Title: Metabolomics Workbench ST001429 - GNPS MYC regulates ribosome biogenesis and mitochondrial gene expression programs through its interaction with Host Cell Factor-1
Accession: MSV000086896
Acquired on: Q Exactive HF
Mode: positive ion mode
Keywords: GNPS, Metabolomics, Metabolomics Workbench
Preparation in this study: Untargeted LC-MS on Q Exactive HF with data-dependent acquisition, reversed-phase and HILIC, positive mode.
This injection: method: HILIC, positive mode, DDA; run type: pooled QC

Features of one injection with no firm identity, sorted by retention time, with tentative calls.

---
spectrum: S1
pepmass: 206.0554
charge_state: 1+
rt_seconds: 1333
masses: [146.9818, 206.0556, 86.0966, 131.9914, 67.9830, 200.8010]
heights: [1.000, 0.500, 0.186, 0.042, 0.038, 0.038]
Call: [M+Na]+ of C5H14NO4P; best candidate, uncertain: Phosphocholine, C[N+](C)(C)CCOP(=O)([O-])O.
Chance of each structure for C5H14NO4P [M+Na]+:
Phosphocholine, C[N+](C)(C)CCOP(=O)([O-])O: 67%
none of these: 33%
Annotated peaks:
86.0966 C5H12N+
146.9818 C2H5NaO4P+ (loss of C3H9N)
206.0556 C5H14NNaO4P+ precursor

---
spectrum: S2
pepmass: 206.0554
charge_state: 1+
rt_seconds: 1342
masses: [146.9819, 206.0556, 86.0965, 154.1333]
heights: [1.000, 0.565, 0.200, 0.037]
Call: [M+Na]+ of C5H14NO4P; best candidate, uncertain: Phosphocholine, C[N+](C)(C)CCOP(=O)([O-])O.
Chance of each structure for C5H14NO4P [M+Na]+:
Phosphocholine, C[N+](C)(C)CCOP(=O)([O-])O: 63%
none of these: 37%
Annotated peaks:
86.0965 C5H12N+
146.9819 C2H5NaO4P+ (loss of C3H9N)
206.0556 C5H14NNaO4P+ precursor

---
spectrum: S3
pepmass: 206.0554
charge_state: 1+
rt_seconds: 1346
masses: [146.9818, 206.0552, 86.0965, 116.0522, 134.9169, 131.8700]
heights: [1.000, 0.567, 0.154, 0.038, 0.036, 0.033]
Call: [M+Na]+ of C5H14NO4P; probably Phosphocholine, C[N+](C)(C)CCOP(=O)([O-])O or a near isomer. Likely class: Organic phosphoric acids and derivatives.
Chance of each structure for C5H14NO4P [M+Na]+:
Phosphocholine, C[N+](C)(C)CCOP(=O)([O-])O: 45%
none of these: 55%
Annotated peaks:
86.0965 C5H12N+
146.9818 C2H5NaO4P+ (loss of C3H9N)
206.0552 C5H14NNaO4P+ precursor

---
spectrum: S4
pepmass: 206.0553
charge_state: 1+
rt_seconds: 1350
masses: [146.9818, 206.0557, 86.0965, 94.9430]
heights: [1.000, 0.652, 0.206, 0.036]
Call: [M+Na]+ of C5H14NO4P; best candidate, uncertain: Phosphocholine, C[N+](C)(C)CCOP(=O)([O-])O.
Chance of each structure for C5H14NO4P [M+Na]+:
Phosphocholine, C[N+](C)(C)CCOP(=O)([O-])O: 68%
none of these: 32%
Annotated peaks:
86.0965 C5H12N+
146.9818 C2H5NaO4P+ (loss of C3H9N)
206.0557 C5H14NNaO4P+ precursor

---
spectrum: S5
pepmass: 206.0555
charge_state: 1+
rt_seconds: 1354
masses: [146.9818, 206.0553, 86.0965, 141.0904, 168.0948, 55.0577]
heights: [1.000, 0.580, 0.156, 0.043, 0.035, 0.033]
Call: [M+Na]+ of C5H14NO4P, probably Phosphocholine, C[N+](C)(C)CCOP(=O)([O-])O.
Chance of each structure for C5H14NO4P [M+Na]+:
Phosphocholine, C[N+](C)(C)CCOP(=O)([O-])O: 74%
none of these: 26%
Annotated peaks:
86.0965 C5H12N+
146.9818 C2H5NaO4P+ (loss of C3H9N)
206.0553 C5H14NNaO4P+ precursor

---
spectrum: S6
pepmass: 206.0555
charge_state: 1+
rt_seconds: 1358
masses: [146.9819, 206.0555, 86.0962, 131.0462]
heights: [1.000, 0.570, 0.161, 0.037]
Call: [M+Na]+ of C5H14NO4P; best candidate, uncertain: Phosphocholine, C[N+](C)(C)CCOP(=O)([O-])O.
Chance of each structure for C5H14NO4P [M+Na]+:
Phosphocholine, C[N+](C)(C)CCOP(=O)([O-])O: 66%
none of these: 34%
Annotated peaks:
86.0962 C5H12N+
146.9819 C2H5NaO4P+ (loss of C3H9N)
206.0555 C5H14NNaO4P+ precursor

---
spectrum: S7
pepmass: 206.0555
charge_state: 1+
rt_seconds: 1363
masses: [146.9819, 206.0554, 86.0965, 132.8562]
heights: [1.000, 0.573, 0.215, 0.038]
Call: [M+Na]+ of C5H14NO4P; best candidate, uncertain: Phosphocholine, C[N+](C)(C)CCOP(=O)([O-])O. Likely class: Organic phosphonic acids and derivatives.
Chance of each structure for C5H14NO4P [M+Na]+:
Phosphocholine, C[N+](C)(C)CCOP(=O)([O-])O: 68%
none of these: 32%
Annotated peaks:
86.0965 C5H12N+
146.9819 C2H5NaO4P+ (loss of C3H9N)
206.0554 C5H14NNaO4P+ precursor

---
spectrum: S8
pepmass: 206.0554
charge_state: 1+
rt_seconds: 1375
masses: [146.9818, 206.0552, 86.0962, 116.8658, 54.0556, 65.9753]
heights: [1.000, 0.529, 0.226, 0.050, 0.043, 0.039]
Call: [M+Na]+ of C5H14NO4P; best candidate, uncertain: Phosphocholine, C[N+](C)(C)CCOP(=O)([O-])O.
Chance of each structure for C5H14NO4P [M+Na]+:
Phosphocholine, C[N+](C)(C)CCOP(=O)([O-])O: 66%
none of these: 34%
Annotated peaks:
86.0962 C5H12N+
146.9818 C2H5NaO4P+ (loss of C3H9N)
206.0552 C5H14NNaO4P+ precursor

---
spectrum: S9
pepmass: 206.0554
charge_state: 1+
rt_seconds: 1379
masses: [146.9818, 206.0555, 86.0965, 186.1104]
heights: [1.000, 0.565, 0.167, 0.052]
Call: [M+Na]+ of C5H14NO4P; best candidate, uncertain: Phosphocholine, C[N+](C)(C)CCOP(=O)([O-])O. Likely class: Organic phosphonic acids and derivatives.
Chance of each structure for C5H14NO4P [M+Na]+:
Phosphocholine, C[N+](C)(C)CCOP(=O)([O-])O: 64%
none of these: 36%
Annotated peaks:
86.0965 C5H12N+
146.9818 C2H5NaO4P+ (loss of C3H9N)
206.0555 C5H14NNaO4P+ precursor

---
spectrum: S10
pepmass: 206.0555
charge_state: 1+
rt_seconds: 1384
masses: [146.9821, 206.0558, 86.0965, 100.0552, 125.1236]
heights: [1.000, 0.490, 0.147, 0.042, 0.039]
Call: [M+Na]+ of C5H14NO4P; best candidate, uncertain: Phosphocholine, C[N+](C)(C)CCOP(=O)([O-])O.
Chance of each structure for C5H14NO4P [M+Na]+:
Phosphocholine, C[N+](C)(C)CCOP(=O)([O-])O: 68%
none of these: 32%
Annotated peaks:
86.0965 C5H12N+
146.9821 C2H5NaO4P+ (loss of C3H9N)
206.0558 C5H14NNaO4P+ precursor

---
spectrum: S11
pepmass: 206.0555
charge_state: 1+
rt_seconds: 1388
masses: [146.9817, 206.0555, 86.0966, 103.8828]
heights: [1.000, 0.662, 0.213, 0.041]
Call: [M+Na]+ of C5H14NO4P; best candidate, uncertain: Phosphocholine, C[N+](C)(C)CCOP(=O)([O-])O.
Chance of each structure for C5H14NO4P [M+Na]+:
Phosphocholine, C[N+](C)(C)CCOP(=O)([O-])O: 68%
none of these: 32%
Annotated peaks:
86.0966 C5H12N+
146.9817 C2H5NaO4P+ (loss of C3H9N)
206.0555 C5H14NNaO4P+ precursor

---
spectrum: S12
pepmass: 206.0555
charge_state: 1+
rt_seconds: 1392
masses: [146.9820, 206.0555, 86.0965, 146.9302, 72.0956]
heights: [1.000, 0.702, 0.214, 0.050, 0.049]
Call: [M+Na]+ of C5H14NO4P; best candidate, uncertain: Phosphocholine, C[N+](C)(C)CCOP(=O)([O-])O.
Chance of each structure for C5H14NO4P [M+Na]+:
Phosphocholine, C[N+](C)(C)CCOP(=O)([O-])O: 68%
none of these: 32%
Annotated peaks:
86.0965 C5H12N+
146.9820 C2H5NaO4P+ (loss of C3H9N)
206.0555 C5H14NNaO4P+ precursor

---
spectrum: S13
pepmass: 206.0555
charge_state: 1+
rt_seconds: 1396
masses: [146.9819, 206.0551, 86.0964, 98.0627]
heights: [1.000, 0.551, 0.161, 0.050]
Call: [M+Na]+ of C5H14NO4P; best candidate, uncertain: Phosphocholine, C[N+](C)(C)CCOP(=O)([O-])O.
Chance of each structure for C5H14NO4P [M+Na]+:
Phosphocholine, C[N+](C)(C)CCOP(=O)([O-])O: 66%
none of these: 34%
Annotated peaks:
86.0964 C5H12N+
146.9819 C2H5NaO4P+ (loss of C3H9N)
206.0551 C5H14NNaO4P+ precursor

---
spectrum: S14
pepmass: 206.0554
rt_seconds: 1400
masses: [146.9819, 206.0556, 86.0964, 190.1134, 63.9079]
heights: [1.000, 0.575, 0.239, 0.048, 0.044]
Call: [M+Na]+ of C5H14NO4P; best candidate, uncertain: Phosphocholine, C[N+](C)(C)CCOP(=O)([O-])O.
Chance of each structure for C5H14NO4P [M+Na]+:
Phosphocholine, C[N+](C)(C)CCOP(=O)([O-])O: 68%
none of these: 32%
Annotated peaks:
86.0964 C5H12N+
146.9819 C2H5NaO4P+ (loss of C3H9N)
206.0556 C5H14NNaO4P+ precursor

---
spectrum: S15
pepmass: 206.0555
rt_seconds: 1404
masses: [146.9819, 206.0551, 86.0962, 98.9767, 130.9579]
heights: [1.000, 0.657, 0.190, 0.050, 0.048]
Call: [M+Na]+ of C5H14NO4P; best candidate, uncertain: Phosphocholine, C[N+](C)(C)CCOP(=O)([O-])O. Likely class: Organic phosphonic acids and derivatives.
Chance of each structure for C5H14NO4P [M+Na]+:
Phosphocholine, C[N+](C)(C)CCOP(=O)([O-])O: 67%
none of these: 33%
Annotated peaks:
86.0962 C5H12N+
146.9819 C2H5NaO4P+ (loss of C3H9N)
206.0551 C5H14NNaO4P+ precursor

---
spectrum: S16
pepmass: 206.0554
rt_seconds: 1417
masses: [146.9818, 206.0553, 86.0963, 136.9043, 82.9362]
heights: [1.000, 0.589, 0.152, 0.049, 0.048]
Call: [M+Na]+ of C5H14NO4P; best candidate, uncertain: Phosphocholine, C[N+](C)(C)CCOP(=O)([O-])O.
Chance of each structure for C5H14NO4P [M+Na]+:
Phosphocholine, C[N+](C)(C)CCOP(=O)([O-])O: 68%
none of these: 32%
Annotated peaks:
86.0963 C5H12N+
146.9818 C2H5NaO4P+ (loss of C3H9N)
206.0553 C5H14NNaO4P+ precursor

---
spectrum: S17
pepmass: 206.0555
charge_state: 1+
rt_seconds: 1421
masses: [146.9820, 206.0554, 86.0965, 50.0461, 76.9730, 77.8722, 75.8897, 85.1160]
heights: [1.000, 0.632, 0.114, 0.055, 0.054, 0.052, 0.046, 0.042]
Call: [M+Na]+ of C5H14NO4P; best candidate, uncertain: Phosphocholine, C[N+](C)(C)CCOP(=O)([O-])O.
Chance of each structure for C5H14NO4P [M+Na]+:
Phosphocholine, C[N+](C)(C)CCOP(=O)([O-])O: 62%
none of these: 38%
Annotated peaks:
86.0965 C5H12N+
146.9820 C2H5NaO4P+ (loss of C3H9N)
206.0554 C5H14NNaO4P+ precursor

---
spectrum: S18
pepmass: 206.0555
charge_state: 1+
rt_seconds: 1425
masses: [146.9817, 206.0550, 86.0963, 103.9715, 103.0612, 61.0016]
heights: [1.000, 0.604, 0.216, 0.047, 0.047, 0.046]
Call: [M+Na]+ of C5H14NO4P; best candidate, uncertain: Phosphocholine, C[N+](C)(C)CCOP(=O)([O-])O.
Chance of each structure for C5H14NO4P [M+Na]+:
Phosphocholine, C[N+](C)(C)CCOP(=O)([O-])O: 68%
none of these: 32%
Annotated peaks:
86.0963 C5H12N+
146.9817 C2H5NaO4P+ (loss of C3H9N)
206.0550 C5H14NNaO4P+ precursor

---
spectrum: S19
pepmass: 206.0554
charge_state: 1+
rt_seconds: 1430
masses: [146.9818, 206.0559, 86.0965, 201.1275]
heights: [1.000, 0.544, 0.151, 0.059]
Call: [M+Na]+ of C5H14NO4P; best candidate, uncertain: Phosphocholine, C[N+](C)(C)CCOP(=O)([O-])O. Likely class: Organic phosphonic acids and derivatives.
Chance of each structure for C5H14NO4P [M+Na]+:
Phosphocholine, C[N+](C)(C)CCOP(=O)([O-])O: 58%
none of these: 42%
Annotated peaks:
86.0965 C5H12N+
146.9818 C2H5NaO4P+ (loss of C3H9N)
206.0559 C5H14NNaO4P+ precursor

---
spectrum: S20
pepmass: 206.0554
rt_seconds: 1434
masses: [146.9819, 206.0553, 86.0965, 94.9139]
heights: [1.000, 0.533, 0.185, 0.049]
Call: [M+Na]+ of C5H14NO4P; best candidate, uncertain: Phosphocholine, C[N+](C)(C)CCOP(=O)([O-])O. Likely class: Organic phosphonic acids and derivatives.
Chance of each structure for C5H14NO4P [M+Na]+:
Phosphocholine, C[N+](C)(C)CCOP(=O)([O-])O: 66%
none of these: 34%
Annotated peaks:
86.0965 C5H12N+
146.9819 C2H5NaO4P+ (loss of C3H9N)
206.0553 C5H14NNaO4P+ precursor

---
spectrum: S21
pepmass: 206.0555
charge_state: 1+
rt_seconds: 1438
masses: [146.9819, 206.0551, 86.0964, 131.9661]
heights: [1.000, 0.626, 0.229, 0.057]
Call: [M+Na]+ of C5H14NO4P; best candidate, uncertain: Phosphocholine, C[N+](C)(C)CCOP(=O)([O-])O.
Chance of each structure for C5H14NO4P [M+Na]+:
Phosphocholine, C[N+](C)(C)CCOP(=O)([O-])O: 68%
none of these: 32%
Annotated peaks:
86.0964 C5H12N+
146.9819 C2H5NaO4P+ (loss of C3H9N)
206.0551 C5H14NNaO4P+ precursor

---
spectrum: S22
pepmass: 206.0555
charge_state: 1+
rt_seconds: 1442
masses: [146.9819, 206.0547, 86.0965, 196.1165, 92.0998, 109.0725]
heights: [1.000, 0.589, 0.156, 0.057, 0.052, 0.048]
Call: [M+Na]+ of C5H14NO4P; best candidate, uncertain: Phosphocholine, C[N+](C)(C)CCOP(=O)([O-])O. Likely class: Organic phosphonic acids and derivatives.
Chance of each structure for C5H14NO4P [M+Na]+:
Phosphocholine, C[N+](C)(C)CCOP(=O)([O-])O: 68%
none of these: 32%
Annotated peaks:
86.0965 C5H12N+
146.9819 C2H5NaO4P+ (loss of C3H9N)
206.0547 C5H14NNaO4P+ precursor

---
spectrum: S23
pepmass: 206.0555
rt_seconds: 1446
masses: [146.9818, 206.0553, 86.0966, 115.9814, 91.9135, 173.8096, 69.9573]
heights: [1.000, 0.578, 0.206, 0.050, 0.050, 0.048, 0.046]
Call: [M+Na]+ of C5H14NO4P, probably Phosphocholine, C[N+](C)(C)CCOP(=O)([O-])O.
Chance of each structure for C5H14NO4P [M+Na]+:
Phosphocholine, C[N+](C)(C)CCOP(=O)([O-])O: 82%
none of these: 18%
Annotated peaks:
86.0966 C5H12N+
146.9818 C2H5NaO4P+ (loss of C3H9N)
206.0553 C5H14NNaO4P+ precursor

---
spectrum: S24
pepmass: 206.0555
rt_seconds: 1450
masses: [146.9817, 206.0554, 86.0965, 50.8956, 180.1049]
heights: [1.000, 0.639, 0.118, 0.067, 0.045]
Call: [M+Na]+ of C5H14NO4P, probably Phosphocholine, C[N+](C)(C)CCOP(=O)([O-])O.
Chance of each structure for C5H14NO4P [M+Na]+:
Phosphocholine, C[N+](C)(C)CCOP(=O)([O-])O: 86%
none of these: 14%
Annotated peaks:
86.0965 C5H12N+
146.9817 C2H5NaO4P+ (loss of C3H9N)
206.0554 C5H14NNaO4P+ precursor

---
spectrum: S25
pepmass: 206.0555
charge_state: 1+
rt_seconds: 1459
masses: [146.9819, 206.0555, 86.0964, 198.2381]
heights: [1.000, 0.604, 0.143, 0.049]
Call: [M+Na]+ of C5H14NO4P; best candidate, uncertain: Phosphocholine, C[N+](C)(C)CCOP(=O)([O-])O. Likely class: Organic phosphonic acids and derivatives.
Chance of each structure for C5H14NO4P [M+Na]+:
Phosphocholine, C[N+](C)(C)CCOP(=O)([O-])O: 67%
none of these: 33%
Annotated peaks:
86.0964 C5H12N+
146.9819 C2H5NaO4P+ (loss of C3H9N)
206.0555 C5H14NNaO4P+ precursor

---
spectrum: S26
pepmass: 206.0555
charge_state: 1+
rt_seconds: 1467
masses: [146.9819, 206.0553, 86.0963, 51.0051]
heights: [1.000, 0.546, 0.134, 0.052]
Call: [M+Na]+ of C5H14NO4P; best candidate, uncertain: Phosphocholine, C[N+](C)(C)CCOP(=O)([O-])O.
Chance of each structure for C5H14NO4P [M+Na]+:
Phosphocholine, C[N+](C)(C)CCOP(=O)([O-])O: 68%
none of these: 32%
Annotated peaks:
86.0963 C5H12N+
146.9819 C2H5NaO4P+ (loss of C3H9N)
206.0553 C5H14NNaO4P+ precursor

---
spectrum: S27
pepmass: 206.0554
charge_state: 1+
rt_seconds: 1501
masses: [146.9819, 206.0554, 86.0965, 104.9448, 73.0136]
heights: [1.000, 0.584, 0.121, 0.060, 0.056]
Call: [M+Na]+ of C5H14NO4P; best candidate, uncertain: Phosphocholine, C[N+](C)(C)CCOP(=O)([O-])O.
Chance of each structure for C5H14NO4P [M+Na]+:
Phosphocholine, C[N+](C)(C)CCOP(=O)([O-])O: 68%
none of these: 32%
Annotated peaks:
86.0965 C5H12N+
146.9819 C2H5NaO4P+ (loss of C3H9N)
206.0554 C5H14NNaO4P+ precursor

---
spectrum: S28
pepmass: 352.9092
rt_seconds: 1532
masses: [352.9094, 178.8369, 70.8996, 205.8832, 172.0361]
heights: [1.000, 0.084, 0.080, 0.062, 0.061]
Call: Reads as inorganic or metal-containing ion.

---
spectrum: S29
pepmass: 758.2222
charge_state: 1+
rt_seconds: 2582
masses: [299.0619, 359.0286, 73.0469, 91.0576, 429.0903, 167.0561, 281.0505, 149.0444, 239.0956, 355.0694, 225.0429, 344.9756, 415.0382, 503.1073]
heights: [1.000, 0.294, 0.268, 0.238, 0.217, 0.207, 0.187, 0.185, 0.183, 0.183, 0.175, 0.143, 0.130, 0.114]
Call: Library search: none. Formula: undetermined. Fragments with one fitting formula: 167.0561 C6H7N4O2+, 149.0444 C5H9O5+.

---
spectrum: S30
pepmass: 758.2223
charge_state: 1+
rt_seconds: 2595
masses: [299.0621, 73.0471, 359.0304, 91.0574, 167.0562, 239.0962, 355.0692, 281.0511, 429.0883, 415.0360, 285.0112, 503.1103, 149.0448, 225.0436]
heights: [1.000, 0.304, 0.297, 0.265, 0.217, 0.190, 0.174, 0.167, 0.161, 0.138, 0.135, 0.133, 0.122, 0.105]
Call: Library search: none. Formula: undetermined. Fragments with one fitting formula: 167.0562 C6H7N4O2+, 149.0448 C5H9O5+.
